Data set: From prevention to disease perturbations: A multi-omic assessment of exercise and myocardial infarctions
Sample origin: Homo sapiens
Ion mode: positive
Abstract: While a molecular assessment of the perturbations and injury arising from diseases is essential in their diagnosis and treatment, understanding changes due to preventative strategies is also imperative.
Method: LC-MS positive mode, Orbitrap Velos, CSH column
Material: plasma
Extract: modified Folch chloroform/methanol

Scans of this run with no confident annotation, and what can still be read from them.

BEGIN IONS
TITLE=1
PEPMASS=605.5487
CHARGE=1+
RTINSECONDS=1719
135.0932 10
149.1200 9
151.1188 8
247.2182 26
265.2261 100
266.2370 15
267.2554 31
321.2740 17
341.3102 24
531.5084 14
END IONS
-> Best ion formula, uncertain: C39H73O4+. Some main peaks are unassigned, so the spectrum may be mixed.

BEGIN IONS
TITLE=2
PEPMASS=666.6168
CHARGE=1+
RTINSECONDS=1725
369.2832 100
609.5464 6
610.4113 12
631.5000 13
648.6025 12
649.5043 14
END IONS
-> Best ion formula, uncertain: C45H80NO2+. This scan alone may not settle the call. Some main peaks are unassigned, so the spectrum may be mixed.

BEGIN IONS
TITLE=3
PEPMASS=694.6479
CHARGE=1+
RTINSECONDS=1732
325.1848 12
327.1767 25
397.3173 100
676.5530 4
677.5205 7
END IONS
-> Best ion formula, uncertain: C47H84NO2+. Some main peaks are unassigned, so the spectrum may be mixed.

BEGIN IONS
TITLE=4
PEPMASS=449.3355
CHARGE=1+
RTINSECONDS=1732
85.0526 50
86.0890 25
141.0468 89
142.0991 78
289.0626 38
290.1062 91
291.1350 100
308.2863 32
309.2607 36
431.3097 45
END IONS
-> Best ion formula, uncertain: C26H45N2O4+. This scan alone may not settle the call. Some main peaks are unassigned, so the spectrum may be mixed.

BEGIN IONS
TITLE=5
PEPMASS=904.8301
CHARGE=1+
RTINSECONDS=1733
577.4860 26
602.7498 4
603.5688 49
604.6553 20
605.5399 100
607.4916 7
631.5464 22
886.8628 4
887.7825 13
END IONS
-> Best ion formula, uncertain: C57H110NO6+. This scan alone may not settle the call.
Assigned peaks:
603.5688 C40H75O3+
605.5399 C38H71NO4+•
607.4916 C37H67O6+

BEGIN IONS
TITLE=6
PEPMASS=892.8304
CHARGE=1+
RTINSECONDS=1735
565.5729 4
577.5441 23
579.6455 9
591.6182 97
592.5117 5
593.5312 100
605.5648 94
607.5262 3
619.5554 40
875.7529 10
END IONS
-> Best ion formula, uncertain: C56H110NO6+.

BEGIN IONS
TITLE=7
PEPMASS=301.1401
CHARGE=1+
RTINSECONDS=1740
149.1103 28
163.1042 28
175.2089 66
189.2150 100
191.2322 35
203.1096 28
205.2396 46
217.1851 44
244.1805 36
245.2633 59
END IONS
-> Best ion formula, uncertain: C16H22NaO4+. This scan alone may not settle the call. Some main peaks are unassigned, so the spectrum may be mixed.

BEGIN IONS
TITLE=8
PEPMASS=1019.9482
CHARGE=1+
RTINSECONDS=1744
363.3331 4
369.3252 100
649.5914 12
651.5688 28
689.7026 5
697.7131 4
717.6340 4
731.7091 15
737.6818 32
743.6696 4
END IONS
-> Best ion formula, uncertain: C72H123O2+. This scan alone may not settle the call. Some main peaks are unassigned, so the spectrum may be mixed.
